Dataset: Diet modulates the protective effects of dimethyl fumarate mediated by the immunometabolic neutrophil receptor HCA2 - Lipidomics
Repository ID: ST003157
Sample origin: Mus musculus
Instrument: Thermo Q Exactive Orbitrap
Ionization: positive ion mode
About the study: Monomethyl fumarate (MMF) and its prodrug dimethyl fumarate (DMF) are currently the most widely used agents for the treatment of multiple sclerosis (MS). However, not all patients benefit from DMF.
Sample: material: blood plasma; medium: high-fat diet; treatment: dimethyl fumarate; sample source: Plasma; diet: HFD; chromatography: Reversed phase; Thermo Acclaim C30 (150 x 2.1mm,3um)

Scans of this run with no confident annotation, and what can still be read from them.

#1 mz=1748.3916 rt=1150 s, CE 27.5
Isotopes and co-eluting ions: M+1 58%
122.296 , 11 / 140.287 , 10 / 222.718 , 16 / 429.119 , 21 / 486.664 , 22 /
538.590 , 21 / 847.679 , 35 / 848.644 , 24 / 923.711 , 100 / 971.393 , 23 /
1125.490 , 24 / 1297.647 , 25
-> Tentative composition C112H188NaO12+. This ion alone may not settle the call. Some main peaks are unassigned, so the spectrum may be mixed.

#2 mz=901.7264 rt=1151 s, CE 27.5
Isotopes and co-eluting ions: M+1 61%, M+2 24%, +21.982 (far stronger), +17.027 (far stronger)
67.055 , 63 = C5H7+ / 79.055 , 44 = C6H7+ / 81.070 , 100 = C6H9+ / 91.952 , 52 / 93.070 , 80 = C7H9+ /
95.086 , 100 = C7H11+ / 107.086 , 47 = C8H11+ / 109.102 , 51 = C8H13+ / 119.086 , 45 = C9H11+ / 121.102 , 59 = C9H13+ /
133.102 , 48 = C10H13+ / 175.149 , 44 = C13H19+ / 203.180 , 54 = C15H23+ / 269.227 , 87 = C20H29+ / 285.222 , 44 = C20H29O+ /
287.238 , 85 = C20H31O+ / 337.273 , 75 = C21H37O3+ / 901.731 , 52 = C59H97O6+ precursor
-> Tentative composition C59H97O6+.

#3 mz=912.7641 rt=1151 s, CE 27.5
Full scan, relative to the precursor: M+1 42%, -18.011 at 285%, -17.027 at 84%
67.055 , 19 = C5H7+ / 78.913 , 9 / 81.070 , 29 = C6H9+ / 83.086 , 10 = C6H11+ / 91.953 , 40 /
95.086 , 31 = C7H11+ / 97.102 , 17 = C7H13+ / 101.949 , 11 / 107.086 , 10 = C8H11+ / 109.102 , 18 = C8H13+ /
121.102 , 14 = C9H13+ / 123.117 , 18 = C9H15+ / 149.133 , 13 = C11H17+ / 290.687 , 11 / 323.336 , 10 /
447.398 , 12 = C33H51+ / 599.501 , 23 = C39H67O4+ / 601.520 , 100 = C39H69O4+
-> Tentative composition C57H102NO7+.

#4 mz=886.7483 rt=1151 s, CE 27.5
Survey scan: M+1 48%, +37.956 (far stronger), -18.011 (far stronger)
63.945 , 13 / 69.070 , 14 = C5H9+ / 81.070 , 15 = C6H9+ / 91.948 , 31 / 91.954 , 49 /
95.086 , 28 = C7H11+ / 95.860 , 13 / 112.989 , 12 = C4HO4+ / 123.117 , 13 = C9H15+ / 184.075 , 25 = C12H10NO+ /
195.172 , 14 / 289.142 , 17 / 314.249 , 14 = C21H32NO+ / 575.505 , 100 = C37H67O4+ / 591.630 , 15 /
809.654 , 19
-> Composition C55H100NO7+; not identified further. This scan alone may not settle the call.

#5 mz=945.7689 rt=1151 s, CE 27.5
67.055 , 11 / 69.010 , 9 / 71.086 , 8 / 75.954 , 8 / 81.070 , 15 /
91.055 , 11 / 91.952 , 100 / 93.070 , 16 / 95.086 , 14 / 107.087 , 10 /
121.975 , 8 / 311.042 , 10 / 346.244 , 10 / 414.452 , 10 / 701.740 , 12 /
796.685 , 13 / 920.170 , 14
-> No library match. Formula: undetermined. Low-mass fragments fit 107.087 C8H11+, 95.086 C7H11+, 93.070 C7H9+, 91.055 C7H7+, 81.070 C6H9+, 71.086 C5H11+, 69.010 C2HN2O+, 67.055 C5H7+.

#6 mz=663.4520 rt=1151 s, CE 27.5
74.928 , 7 / 91.949 , 19 / 91.954 , 17 / 136.092 , 7 / 179.803 , 8 /
190.063 , 8 / 210.051 , 7 / 322.379 , 10 / 438.325 , 9 / 439.205 , 23 = C26H32O4P+ /
495.268 , 100 = C30H40O4P+ (loss of C12H24) / 551.331 , 41 = C34H48O4P+ (loss of C8H16)
-> [M+H]+ of C42H63O4P; probably Tris(2,4-di-tert-butylphenyl)phosphate, CC(C)(C)c1ccc(OP(=O)(Oc2ccc(C(C)(C)C)cc2C(C)(C)C)Oc2ccc(C(C)(C)C)cc2C(C)(C)C)c(C(C)(C)C)c1 or a near isomer.
Chance of each structure for C42H63O4P [M+H]+: Tris(2,4-di-tert-butylphenyl)phosphate, CC(C)(C)c1ccc(OP(=O)(Oc2ccc(C(C)(C)C)cc2C(C)(C)C)Oc2ccc(C(C)(C)C)cc2C(C)(C)C)c(C(C)(C)C)c1, p=0.37; tris(3,5-ditert-butylphenyl) phosphate, CC(C)(C)c1cc(OP(=O)(Oc2cc(C(C)(C)C)cc(C(C)(C)C)c2)Oc2cc(C(C)(C)C)cc(C(C)(C)C)c2)cc(C(C)(C)C)c1, p=0.07; something else, p=0.56

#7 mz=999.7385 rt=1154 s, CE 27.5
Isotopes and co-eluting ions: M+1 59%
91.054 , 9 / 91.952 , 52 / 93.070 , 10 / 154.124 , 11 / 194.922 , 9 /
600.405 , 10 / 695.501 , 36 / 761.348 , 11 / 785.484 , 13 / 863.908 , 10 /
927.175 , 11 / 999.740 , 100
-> Composition C65H100NaO6+; not identified further. This ion alone may not settle the call.

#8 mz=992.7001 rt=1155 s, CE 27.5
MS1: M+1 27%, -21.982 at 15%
79.055 , 22 = C6H7+ / 81.070 , 22 = C6H9+ / 91.055 , 19 = C7H7+ / 91.951 , 77 / 131.086 , 18 = C10H11+ /
186.078 , 17 = C8H12NO4+ / 620.477 , 24 = C33H66NO9+ / 924.711 , 100
-> A weak lead: Hex2Cer 44:6;O2, C56H97NO13, [M+H]+.
